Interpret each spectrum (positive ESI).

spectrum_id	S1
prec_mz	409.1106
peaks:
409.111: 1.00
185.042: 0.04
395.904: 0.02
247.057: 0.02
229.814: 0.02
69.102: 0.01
Best ion formula, uncertain: C17H22NaO10+.

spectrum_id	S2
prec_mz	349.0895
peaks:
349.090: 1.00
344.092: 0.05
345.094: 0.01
The ion is C15H18NaO8+. This scan alone may not settle the call.

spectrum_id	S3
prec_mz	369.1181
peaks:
177.055: 1.00 (C10H9O3+)
145.029: 0.31 (C9H5O2+)
117.034: 0.04 (C8H5O+)
[M+H]+ of C17H20O9; probably 3-O-Feruloylquinic acid, COc1cc(C=CC(=O)OC2CC(O)(C(=O)O)CC(O)C2O)ccc1O or a near isomer. (p = 0.81).
Candidates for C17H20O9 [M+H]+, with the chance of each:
- 3-O-Feruloylquinic acid, COc1cc(C=CC(=O)OC2CC(O)(C(=O)O)CC(O)C2O)ccc1O (0.32)
- Methyl chlorogenate, COC(=O)C1(O)CC(O)C(O)C(OC(=O)C=Cc2ccc(O)c(O)c2)C1 (0.27)
- 4-Feruloylquinic acid, COc1cc(C=CC(=O)OC2C(O)CC(O)(C(=O)O)CC2O)ccc1O (0.17)
- COC(=O)C1OCC(OC(=O)C=Cc2ccc(O)c(OC)c2)C(O)C1O (0.03)
- none of these (0.21)

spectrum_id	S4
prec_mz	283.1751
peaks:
89.060: 1.00 (C4H9O2+)
133.086: 0.37 (C6H13O3+)
283.176: 0.16 (C12H27O7+ (precursor))
177.112: 0.09 (C8H17O4+)
268.248: 0.03
52.895: 0.03
69.012: 0.03
[M+H]+ of C12H26O7, probably Hexaethylene glycol, OCCOCCOCCOCCOCCOCCO. Class: Organooxygen compounds. (p = 0.83).
Candidates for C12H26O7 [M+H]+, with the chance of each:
- Hexaethylene glycol, OCCOCCOCCOCCOCCOCCO (0.83)
- none of these (0.17)

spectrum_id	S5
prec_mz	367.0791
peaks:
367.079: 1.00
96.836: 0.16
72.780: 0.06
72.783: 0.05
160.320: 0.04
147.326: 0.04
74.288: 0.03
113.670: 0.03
The ion is C15H20KO8+. This ion alone may not settle the call.

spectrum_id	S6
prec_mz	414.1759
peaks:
177.055: 1.00 (C10H9O3+)
145.029: 0.12 (C9H5O2+)
402.003: 0.08
369.665: 0.07
272.328: 0.07
166.836: 0.07
Best ion formula, uncertain: C19H28NO9+. (p = 0.85).

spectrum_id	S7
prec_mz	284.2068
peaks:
239.149: 1.00 (C10H23O6+ loss of C2H7N)
89.060: 0.48 (C4H9O2+)
133.086: 0.40 (C6H13O3+)
73.095: 0.10
177.112: 0.09
246.287: 0.06
113.999: 0.05
272.981: 0.04
Tentatively 3,6,9,12,15-Pentaoxaheptadecan-1-ol, CCOCCOCCOCCOCCOCCO (C12H26O6, [M+NH4]+). Class: Organooxygen compounds. (p = 0.53).
Candidates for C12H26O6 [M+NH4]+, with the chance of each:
- 3,6,9,12,15-Pentaoxaheptadecan-1-ol, CCOCCOCCOCCOCCOCCO (0.53)
- none of these (0.47)

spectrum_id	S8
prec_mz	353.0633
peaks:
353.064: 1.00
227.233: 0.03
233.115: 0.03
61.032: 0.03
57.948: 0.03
The ion is C14H18KO8+. This ion alone may not settle the call.

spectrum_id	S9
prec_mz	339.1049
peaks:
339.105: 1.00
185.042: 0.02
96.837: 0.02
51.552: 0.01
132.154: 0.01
The ion is C14H20NaO8+. This ion alone may not settle the call.

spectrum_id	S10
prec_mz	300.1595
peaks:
300.159: 1.00 (C18H22NO3+ (precursor))
58.066: 0.49 (C3H8N+ dimethyliminium)
107.050: 0.12 (C7H7O+ hydroxybenzyl)
255.102: 0.05 (C16H15O3+ loss of C2H7N)
161.060: 0.04 (C10H9O2+)
121.065: 0.02 (C8H9O+)
257.117: 0.02 (C16H17O3+ loss of C2H5N)
145.064: 0.02
137.060: 0.01
123.044: 0.01
[M]+ of C18H22NO3, probably C[N+]1(C)CCc2cc(O)c(O)cc2C1Cc1ccc(O)cc1. Class: Isoquinolines and derivatives. (p = 0.75).
Candidates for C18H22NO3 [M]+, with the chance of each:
- C[N+]1(C)CCc2cc(O)c(O)cc2C1Cc1ccc(O)cc1 (0.75)
- none of these (0.25)

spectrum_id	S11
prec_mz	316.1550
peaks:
316.154: 1.00 (C18H22NO4+ (precursor))
192.102: 0.49 (C11H14NO2+)
123.044: 0.23 (C7H7O2+)
175.076: 0.14 (C11H11O2+)
143.049: 0.11 (C10H7O+)
285.112: 0.09 (C17H17O4+ loss of CH5N)
137.060: 0.05 (C8H9O2+)
301.122: 0.03
300.113: 0.03
253.086: 0.02 (C16H13O3+ loss of C2H9NO)
225.091: 0.02
161.060: 0.02
177.079: 0.01
151.076: 0.01
115.055: 0.01
207.081: 0.01
273.112: 0.01
213.092: 0.01
176.084: 0.01
160.052: 0.01
[M+H]+ of C18H21NO4; a weak lead is 3'-Hydroxy-N-methylcoclaurine, COc1cc2c(cc1O)C(Cc1ccc(O)c(O)c1)N(C)CC2 or something close to it. Class: Isoquinolines and derivatives. (p = 0.52).
Candidates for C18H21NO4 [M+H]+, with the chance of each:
- 3'-Hydroxy-N-methylcoclaurine, COc1cc2c(cc1O)C(Cc1ccc(O)c(O)c1)N(C)CC2 (0.39)
- COc1cc2c(cc1O)CCN(C)C2Cc1ccc(O)c(O)c1 (in silico) (0.04)
- none of these (0.57)

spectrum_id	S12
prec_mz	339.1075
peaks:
147.044: 1.00 (C9H7O2+)
119.050: 0.09 (C8H7O+)
Tentatively O=C(C=Cc1ccc(O)cc1)OC1CC(O)(C(=O)O)CC(O)C1O (C16H18O8, [M+H]+). (p = 0.51).
Candidates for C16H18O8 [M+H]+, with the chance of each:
- O=C(C=Cc1ccc(O)cc1)OC1CC(O)(C(=O)O)CC(O)C1O (0.51)
- 4-P-Coumaroylquinic acid, O=C(C=Cc1ccc(O)cc1)OC1C(O)CC(O)(C(=O)O)CC1O (0.12)
- none of these (0.37)

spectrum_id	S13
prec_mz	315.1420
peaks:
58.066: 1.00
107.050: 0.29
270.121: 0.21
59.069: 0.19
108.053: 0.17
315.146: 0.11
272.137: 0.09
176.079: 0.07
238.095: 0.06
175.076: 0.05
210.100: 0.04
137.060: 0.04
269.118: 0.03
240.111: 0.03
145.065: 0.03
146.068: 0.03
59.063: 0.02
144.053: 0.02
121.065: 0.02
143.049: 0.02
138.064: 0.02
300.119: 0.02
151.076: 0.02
The ion is C18H20NO4+. The selected precursor is its M+1 isotope peak. (p = 0.97).

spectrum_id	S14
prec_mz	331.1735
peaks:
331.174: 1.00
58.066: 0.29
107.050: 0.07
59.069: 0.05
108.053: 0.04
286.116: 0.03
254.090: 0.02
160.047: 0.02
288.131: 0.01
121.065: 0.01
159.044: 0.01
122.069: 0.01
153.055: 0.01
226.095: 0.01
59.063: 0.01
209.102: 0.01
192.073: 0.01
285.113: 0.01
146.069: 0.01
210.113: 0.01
Ion C19H24NO4+, likely [M]+ of C19H24NO4; structure open. The selected precursor is its M+1 isotope peak. (p = 0.91).

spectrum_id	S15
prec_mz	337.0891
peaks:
337.090: 1.00 (C14H18NaO8+ (precursor))
157.026: 0.04 (C8H6NaO2+)
203.053: 0.03 (C6H12NaO6+)
252.986: 0.02
82.045: 0.02
185.127: 0.02
231.015: 0.02
Best ion formula, uncertain: C14H18NaO8+. (p = 0.84).
Candidates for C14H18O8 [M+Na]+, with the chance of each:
- Mandelic acid O-Glucopyranoside, O=C(O)C(OC1OC(CO)C(O)C(O)C1O)c1ccccc1 (0.11)
- none of these (0.89)

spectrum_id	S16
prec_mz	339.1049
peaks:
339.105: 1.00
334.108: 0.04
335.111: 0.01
The ion is C14H20NaO8+. This ion alone may not settle the call.

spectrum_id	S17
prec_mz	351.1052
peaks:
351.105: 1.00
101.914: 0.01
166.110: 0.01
The ion is C15H20NaO8+. This ion alone may not settle the call.

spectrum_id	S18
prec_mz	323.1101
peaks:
323.111: 1.00 (C14H20NaO7+ (precursor))
185.042: 0.11 (C6H10NaO5+)
59.913: 0.01
[M+Na]+ of C14H20O7; a weak lead is Salidroside, OCC1OC(OCCc2ccc(O)cc2)C(O)C(O)C1O or something close to it. This ion alone may not settle the call. (p = 0.64).

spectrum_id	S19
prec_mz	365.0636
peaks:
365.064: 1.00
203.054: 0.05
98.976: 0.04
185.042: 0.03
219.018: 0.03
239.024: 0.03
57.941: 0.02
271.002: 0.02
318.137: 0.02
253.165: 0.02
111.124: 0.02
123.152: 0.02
The ion is C15H18KO8+. This ion alone may not settle the call.
